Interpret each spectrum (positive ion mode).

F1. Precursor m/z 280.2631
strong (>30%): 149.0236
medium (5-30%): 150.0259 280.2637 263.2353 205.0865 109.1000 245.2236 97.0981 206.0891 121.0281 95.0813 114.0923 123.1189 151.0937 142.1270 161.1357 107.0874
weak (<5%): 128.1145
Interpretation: Tentative composition C18H34NO+. Some main peaks are unassigned, so the spectrum may be mixed. Eluted at 427 s.

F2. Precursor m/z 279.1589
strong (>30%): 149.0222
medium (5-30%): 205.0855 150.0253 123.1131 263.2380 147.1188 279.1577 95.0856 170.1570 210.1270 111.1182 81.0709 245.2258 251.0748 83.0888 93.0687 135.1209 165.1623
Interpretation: Tentative composition C16H23O4+. This scan alone may not settle the call. Eluted at 432 s.

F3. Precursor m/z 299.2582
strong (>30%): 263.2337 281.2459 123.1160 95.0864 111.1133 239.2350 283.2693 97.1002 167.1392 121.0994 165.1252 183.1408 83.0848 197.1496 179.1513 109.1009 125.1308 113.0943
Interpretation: The ion is C18H35O3+. Some main peaks are unassigned, so the spectrum may be mixed. Eluted at 426 s.

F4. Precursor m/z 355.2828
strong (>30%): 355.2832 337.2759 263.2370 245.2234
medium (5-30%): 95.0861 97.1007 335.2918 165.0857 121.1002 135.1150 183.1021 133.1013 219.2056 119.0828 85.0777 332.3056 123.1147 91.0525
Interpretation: Tentative composition C21H39O4+. Some main peaks are unassigned, so the spectrum may be mixed. Eluted at 429 s.

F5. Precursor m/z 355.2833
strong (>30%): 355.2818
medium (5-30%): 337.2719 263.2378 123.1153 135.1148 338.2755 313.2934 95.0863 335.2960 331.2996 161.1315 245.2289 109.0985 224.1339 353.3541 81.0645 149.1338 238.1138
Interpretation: Likely formula C21H38O4 ([M+H]+, ion C21H39O4+). Eluted at 428 s.

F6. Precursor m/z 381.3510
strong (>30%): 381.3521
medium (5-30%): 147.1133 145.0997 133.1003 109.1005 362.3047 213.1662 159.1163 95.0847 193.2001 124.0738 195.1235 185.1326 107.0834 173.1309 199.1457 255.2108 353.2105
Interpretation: Tentative composition C28H45+. This scan alone may not settle the call. Eluted at 430 s.

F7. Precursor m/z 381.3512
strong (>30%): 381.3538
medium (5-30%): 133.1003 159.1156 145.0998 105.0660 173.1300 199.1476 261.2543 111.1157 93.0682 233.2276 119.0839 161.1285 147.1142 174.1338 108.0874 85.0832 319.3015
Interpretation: Tentative composition C28H45+. This scan alone may not settle the call. Eluted at 429 s.

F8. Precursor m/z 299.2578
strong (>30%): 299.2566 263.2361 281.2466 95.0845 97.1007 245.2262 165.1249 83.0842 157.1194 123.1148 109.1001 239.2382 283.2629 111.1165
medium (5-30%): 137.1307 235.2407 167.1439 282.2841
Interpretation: The ion is C18H35O3+. This scan alone may not settle the call. Eluted at 424 s.

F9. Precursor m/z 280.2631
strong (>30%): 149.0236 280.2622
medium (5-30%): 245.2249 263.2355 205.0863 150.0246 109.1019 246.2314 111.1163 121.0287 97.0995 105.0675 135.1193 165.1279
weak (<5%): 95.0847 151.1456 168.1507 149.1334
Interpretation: Tentative composition C18H34NO+. Some main peaks are unassigned, so the spectrum may be mixed. Eluted at 426 s.

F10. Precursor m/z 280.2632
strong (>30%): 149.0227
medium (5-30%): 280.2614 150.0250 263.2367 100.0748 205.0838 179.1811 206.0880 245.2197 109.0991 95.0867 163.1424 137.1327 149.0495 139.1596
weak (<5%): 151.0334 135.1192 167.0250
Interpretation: Tentative composition C18H34NO+. Some main peaks are unassigned, so the spectrum may be mixed. Eluted at 430 s.

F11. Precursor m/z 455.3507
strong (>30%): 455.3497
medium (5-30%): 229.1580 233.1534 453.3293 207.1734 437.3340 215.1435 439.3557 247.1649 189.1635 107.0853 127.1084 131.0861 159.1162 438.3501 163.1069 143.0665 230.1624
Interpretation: Tentative composition C30H47O3+. Eluted at 432 s.

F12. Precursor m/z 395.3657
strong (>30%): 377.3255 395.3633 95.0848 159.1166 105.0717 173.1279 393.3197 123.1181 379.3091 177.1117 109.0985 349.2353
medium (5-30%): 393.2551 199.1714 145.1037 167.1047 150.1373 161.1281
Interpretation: By mass alone: 159.1166 C12H15+, 95.0848 C7H11+. No formula scored well. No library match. Eluted at 428 s.

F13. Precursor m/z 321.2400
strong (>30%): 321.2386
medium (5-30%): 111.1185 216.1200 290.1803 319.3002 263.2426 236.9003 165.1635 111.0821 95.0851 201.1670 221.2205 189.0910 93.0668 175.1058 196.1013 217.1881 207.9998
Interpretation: The ion is C18H34NaO3+. Another ion of the same compound would help confirm this. Some main peaks are unassigned, so the spectrum may be mixed. Eluted at 425 s.

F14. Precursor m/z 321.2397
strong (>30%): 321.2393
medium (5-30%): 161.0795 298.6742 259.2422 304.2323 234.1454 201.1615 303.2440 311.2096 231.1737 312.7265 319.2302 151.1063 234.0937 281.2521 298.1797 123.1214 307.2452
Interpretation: The ion is C18H34NaO3+. Another ion of the same compound would help confirm this. Some main peaks are unassigned, so the spectrum may be mixed. Eluted at 427 s.

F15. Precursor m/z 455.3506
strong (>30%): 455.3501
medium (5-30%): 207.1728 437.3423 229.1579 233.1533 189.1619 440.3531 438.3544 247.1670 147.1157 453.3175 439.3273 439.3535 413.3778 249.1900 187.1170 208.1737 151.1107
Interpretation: The ion is C30H47O3+. This scan alone may not settle the call. Eluted at 433 s.

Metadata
Listed for the study as a whole: Homo sapiens, environmental samples
Mass spectrometer: maXis
Preparation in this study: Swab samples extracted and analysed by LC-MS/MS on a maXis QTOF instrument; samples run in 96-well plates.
Material: house floor surface
Title: Amazon skin and environmental samples
Keywords: Amazon, skin, environment
